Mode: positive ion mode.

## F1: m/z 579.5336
Major (> 25 %): 579.5342 [C37H71O4+ (precursor)]; 95.0854 [C7H11+]
Minor (≤ 25 %): 109.1012 [C8H13+]; 123.1169 [C9H15+]; 97.1010 [C7H13+]; 239.2374 [C16H31O+]; 111.1168 [C8H15+]; 267.2688 [C18H35O+]; 137.1327 [C10H17+]; 151.1483 [C11H19+]; 125.1325 [C9H17+]; 165.1640 [C12H21+]; 221.2266 [C16H29+]; 121.1013 [C9H13+]; 249.2581 [C18H33+]; 135.1171 [C10H15+]; 266.2564; 96.0887; 240.2411; 110.1044; 265.2531; 179.1799
Which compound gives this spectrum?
Ion formula probably C37H71O4+. RT = 28.8 min

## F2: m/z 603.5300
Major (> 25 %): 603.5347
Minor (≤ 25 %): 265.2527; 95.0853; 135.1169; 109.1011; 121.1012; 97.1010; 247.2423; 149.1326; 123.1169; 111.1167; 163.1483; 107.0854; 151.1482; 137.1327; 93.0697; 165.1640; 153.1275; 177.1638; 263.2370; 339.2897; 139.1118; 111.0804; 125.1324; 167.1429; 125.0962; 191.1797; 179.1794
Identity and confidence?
Low-mass fragments fit 165.1640 C12H21+, 163.1483 C12H19+, 153.1275 C10H17O+, 151.1482 C11H19+, 149.1326 C11H17+, 139.1118 C9H15O+, 137.1327 C10H17+, 135.1169 C10H15+, 123.1169 C9H15+, 121.1012 C9H13+, 111.1167 C8H15+, 111.0804 C7H11O+, 109.1011 C8H13+, 107.0854 C8H11+, 97.1010 C7H13+, 95.0853 C7H11+, 93.0697 C7H9+. No formula scored well. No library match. RT = 28.9 min

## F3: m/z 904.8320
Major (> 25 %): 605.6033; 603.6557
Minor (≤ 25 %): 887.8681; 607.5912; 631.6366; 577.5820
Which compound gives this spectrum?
Ion formula probably C57H110NO6+. RT = 28.9 min

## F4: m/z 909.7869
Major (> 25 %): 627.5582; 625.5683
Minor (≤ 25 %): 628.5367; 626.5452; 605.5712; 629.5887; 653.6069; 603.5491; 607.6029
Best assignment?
Ion formula C57H106NaO6+; adduct and structure open. This scan alone may not settle the call. RT = 28.9 min

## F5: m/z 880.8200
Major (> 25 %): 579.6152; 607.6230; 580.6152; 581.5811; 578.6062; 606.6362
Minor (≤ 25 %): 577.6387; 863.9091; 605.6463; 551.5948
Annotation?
Ion formula probably C55H108NO6+. What was isolated is the M+2 isotope of that ion. RT = 28.9 min

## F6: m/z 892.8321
Major (> 25 %): 593.5487 [C38H73O4+]; 591.5982; 605.5869 [C40H77O3+]
Minor (≤ 25 %): 619.5920; 577.5408; 875.8307; 565.5037
Best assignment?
Ion formula probably C56H110NO6+. Likely class: Glycerolipids. (p = 0.86). RT = 29.0 min

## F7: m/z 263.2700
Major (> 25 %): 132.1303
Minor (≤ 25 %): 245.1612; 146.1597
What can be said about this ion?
Ion formula probably C14H35N2O2+. This scan alone may not settle the call. Much of the strong signal is not assigned to this ion. RT = 29.0 min

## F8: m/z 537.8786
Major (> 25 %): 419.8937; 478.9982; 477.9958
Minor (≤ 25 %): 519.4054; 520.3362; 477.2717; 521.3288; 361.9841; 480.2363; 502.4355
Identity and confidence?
Likely inorganic or metal-containing ion. This scan alone may not settle the call. (p = 0.78). RT = 29.0 min

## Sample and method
Instrument: LTQ Velos ETD
Run type: pooled QC
Method: LC-MS/MS lipidomics positive mode
Study: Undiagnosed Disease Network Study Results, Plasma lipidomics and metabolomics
